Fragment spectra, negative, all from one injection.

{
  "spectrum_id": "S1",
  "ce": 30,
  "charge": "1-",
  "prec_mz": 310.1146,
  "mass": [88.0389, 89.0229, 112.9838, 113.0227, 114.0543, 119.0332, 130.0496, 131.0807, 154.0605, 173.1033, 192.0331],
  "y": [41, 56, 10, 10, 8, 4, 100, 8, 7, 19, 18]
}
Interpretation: Ion formula probably C11H20NO9-. Estimated probability 0.67. Observed at 1.6 min.
Annotated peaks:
88.0389 C3H6NO2-
89.0229 C3H5O3-
113.0227 C5H5O3- (loss of C6H15NO6)
114.0543 C5H8NO2- (loss of C6H12O7)
119.0332 C4H7O4- (loss of C7H13NO5)
130.0496 C5H8NO3- (loss of C6H12O6)

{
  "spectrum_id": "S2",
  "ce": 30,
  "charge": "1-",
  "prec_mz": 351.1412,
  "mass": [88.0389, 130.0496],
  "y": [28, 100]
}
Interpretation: By mass alone: 88.0389 C3H6NO2-. Observed at 1.6 min.

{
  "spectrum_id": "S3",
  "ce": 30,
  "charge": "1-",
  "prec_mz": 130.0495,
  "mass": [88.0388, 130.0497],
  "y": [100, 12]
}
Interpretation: C5H8NO3-; most likely C5H9NO3 as [M-H]-. No structure assigned. Class: Carboxylic acids and derivatives. A better scan would help confirm this. Estimated probability 0.92. Observed at 1.6 min.
Structure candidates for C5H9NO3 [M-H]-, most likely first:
4-hydroxyproline, O=C(O)C1CC(O)CN1 0.44
N-acetylalanine, CC(=O)NC(C)C(=O)O 0.08
2-(2-hydroxyprop-2-enylamino)acetic acid, C=C(O)CNCC(=O)O 0.04
3-hydroxy-1-methylazetidine-2-carboxylic acid, CN1CC(O)C1C(=O)O 0.03
not listed 0.41
Annotated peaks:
88.0388 C3H6NO2- (loss of C2H2O)
130.0497 C5H8NO3- (precursor)

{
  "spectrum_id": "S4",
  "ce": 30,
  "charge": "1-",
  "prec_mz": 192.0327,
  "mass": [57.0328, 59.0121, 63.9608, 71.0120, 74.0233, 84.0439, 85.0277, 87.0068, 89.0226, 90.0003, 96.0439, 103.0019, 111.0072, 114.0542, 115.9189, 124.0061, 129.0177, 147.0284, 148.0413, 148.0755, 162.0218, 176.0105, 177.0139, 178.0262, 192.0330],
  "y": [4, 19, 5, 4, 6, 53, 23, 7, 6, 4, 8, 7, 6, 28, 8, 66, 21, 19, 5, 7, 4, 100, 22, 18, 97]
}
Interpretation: By mass alone: 103.0019 C3H3O4-, 89.0226 C3H5O3-, 87.0068 C3H3O3-, 74.0233 C2H4NO2-, 59.0121 C2H3O2-. Observed at 1.7 min.

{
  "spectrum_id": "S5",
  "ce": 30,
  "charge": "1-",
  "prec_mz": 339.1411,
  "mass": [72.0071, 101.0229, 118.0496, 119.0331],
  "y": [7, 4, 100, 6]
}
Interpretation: By mass alone: 118.0496 C4H8NO3-, 72.0071 C2H2NO2-. Tentative formulas, best first: C13H27N2O4S2- 0.20; C12H23N2O9- 0.10. Observed at 1.7 min.

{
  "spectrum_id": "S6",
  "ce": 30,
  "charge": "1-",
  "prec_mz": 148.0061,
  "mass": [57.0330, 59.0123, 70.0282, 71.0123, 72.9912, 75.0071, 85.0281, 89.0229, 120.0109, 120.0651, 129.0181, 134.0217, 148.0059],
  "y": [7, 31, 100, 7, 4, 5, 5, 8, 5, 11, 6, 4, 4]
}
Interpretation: Tentatively 2-formamido-3-sulfanylpropanoic acid, O=CNC(CS)C(=O)O (C4H7NO3S, [M-H]-). Estimated probability 0.54. Observed at 1.7 min.
Annotated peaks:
57.0330 C3H5O- (loss of CHNO2S)
59.0123 C2H3O2- (loss of C2H3NOS)
70.0282 C3H4NO- (loss of CH2O2S)
71.0123 C3H3O2- (loss of CH3NOS)
72.9912 C2HO3- (loss of C2H5NS)
75.0071 C2H3O3- (loss of C2H3NS)
85.0281 C4H5O2- (loss of HNOS)
89.0229 C3H5O3- (loss of CHNS)
120.0109 C3H6NO2S- (loss of CO)
148.0059 C4H6NO3S- (precursor)

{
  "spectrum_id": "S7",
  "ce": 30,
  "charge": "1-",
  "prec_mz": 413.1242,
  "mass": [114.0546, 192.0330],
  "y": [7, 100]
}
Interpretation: No confident match or formula. Observed at 1.7 min.

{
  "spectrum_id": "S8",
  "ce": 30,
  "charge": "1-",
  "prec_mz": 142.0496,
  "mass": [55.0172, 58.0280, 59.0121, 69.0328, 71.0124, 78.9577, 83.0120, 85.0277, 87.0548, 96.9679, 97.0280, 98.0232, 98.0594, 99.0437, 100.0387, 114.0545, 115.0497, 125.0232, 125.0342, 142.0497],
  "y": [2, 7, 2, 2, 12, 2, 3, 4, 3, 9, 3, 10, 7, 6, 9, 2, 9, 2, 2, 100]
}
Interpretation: Ion formula probably C6H8NO3-. A better scan would help confirm this. Estimated probability 0.90. Observed at 1.7 min.
Annotated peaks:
55.0172 C3H3O- (loss of C3H5NO2)
58.0280 C2H4NO- (loss of C4H4O2)
59.0121 C2H3O2- (loss of C4H5NO)
69.0328 C4H5O- (loss of C2H3NO2)
71.0124 C3H3O2- (loss of C3H5NO)
83.0120 C4H3O2- (loss of C2H5NO)
85.0277 C4H5O2- (loss of C2H3NO)
97.0280 C5H5O2- (loss of CH3NO)
98.0232 C4H4NO2- (loss of C2H4O)
98.0594 C5H8NO- (loss of CO2)
99.0437 C5H7O2- (loss of HNCO)
100.0387 C4H6NO2- (loss of C2H2O)
114.0545 C5H8NO2- (loss of CO)
125.0232 C6H5O3- (loss of NH3)
142.0497 C6H8NO3- (precursor)

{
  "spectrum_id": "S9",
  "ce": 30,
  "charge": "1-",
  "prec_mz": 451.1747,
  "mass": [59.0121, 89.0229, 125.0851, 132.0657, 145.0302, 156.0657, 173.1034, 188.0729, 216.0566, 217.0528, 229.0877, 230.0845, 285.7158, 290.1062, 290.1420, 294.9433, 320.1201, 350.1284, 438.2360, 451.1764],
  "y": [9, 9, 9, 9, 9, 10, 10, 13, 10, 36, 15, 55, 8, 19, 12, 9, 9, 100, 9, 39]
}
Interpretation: By mass alone: 89.0229 C3H5O3-, 59.0121 C2H3O2-. Observed at 1.7 min.

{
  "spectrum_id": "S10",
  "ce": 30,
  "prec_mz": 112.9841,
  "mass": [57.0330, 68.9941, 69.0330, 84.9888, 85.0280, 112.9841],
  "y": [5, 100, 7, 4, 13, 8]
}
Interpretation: Likely Trifluoroacetic acid, O=C(O)C(F)(F)F (C2HF3O2, [M-H]-). Class: Carboxylic acids and derivatives. Estimated probability 0.81. Observed at 1.7 min.
Structure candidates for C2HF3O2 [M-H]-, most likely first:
Trifluoroacetic acid, O=C(O)C(F)(F)F 0.81
not listed 0.19
Annotated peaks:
68.9941 CF3- (loss of CO2)
84.9888 CF3O- (loss of CO)
112.9841 C2F3O2- (precursor)

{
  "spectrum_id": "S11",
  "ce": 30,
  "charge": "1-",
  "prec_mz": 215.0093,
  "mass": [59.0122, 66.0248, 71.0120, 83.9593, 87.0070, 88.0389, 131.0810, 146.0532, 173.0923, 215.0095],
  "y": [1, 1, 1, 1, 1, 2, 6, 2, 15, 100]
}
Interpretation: By mass alone: 87.0070 C3H3O3-, 71.0120 C3H3O2-, 59.0122 C2H3O2-. Observed at 1.7 min.

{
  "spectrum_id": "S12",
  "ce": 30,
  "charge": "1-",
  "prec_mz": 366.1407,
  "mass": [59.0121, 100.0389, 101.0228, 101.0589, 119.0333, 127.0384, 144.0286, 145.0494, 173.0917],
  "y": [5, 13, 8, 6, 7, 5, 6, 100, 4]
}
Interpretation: By mass alone: 59.0121 C2H3O2-. Tentative formulas, best first: C13H25N3O7P- 0.10. Observed at 1.7 min.

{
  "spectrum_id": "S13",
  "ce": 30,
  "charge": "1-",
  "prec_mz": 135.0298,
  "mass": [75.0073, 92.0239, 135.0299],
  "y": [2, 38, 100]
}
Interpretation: Ion formula probably C4H7O5-. Another ion of the same compound would help confirm this. Observed at 1.7 min.

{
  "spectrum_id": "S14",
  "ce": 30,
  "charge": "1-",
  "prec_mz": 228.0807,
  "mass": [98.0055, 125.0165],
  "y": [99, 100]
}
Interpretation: Likely Ergothioneine, C[N+](C)(C)C(Cc1cnc([S-])[nH]1)C(=O)O (C9H15N3O2S, [M-H]-). Class: Carboxylic acids and derivatives. Estimated probability 0.83. Observed at 1.7 min.
Structure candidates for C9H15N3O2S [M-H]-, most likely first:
Ergothioneine, C[N+](C)(C)C(Cc1cnc([S-])[nH]1)C(=O)O 0.83
not listed 0.17
Annotated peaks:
98.0055 C4H4NS- (loss of C5H10N2O2)
125.0165 C5H5N2S- (loss of C4H9NO2)

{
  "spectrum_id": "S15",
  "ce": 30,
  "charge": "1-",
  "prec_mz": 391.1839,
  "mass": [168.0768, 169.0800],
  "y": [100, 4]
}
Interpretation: Tentative formulas, best first: C20H27N2O6- 0.24. Observed at 1.7 min.

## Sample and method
Organism: Mus musculus
Acquired on: Thermo Q Exactive Orbitrap
Treatment: unilateral ischemia-reperfusion (UIR)
Material: kidney
Time: day 21 after surgery
Method: negative mode
Strain: C57BL/6
Sample: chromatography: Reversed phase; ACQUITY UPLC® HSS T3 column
Study: The metabolomic resetting effect of FG4592 in AKI to CKD transition-day 21
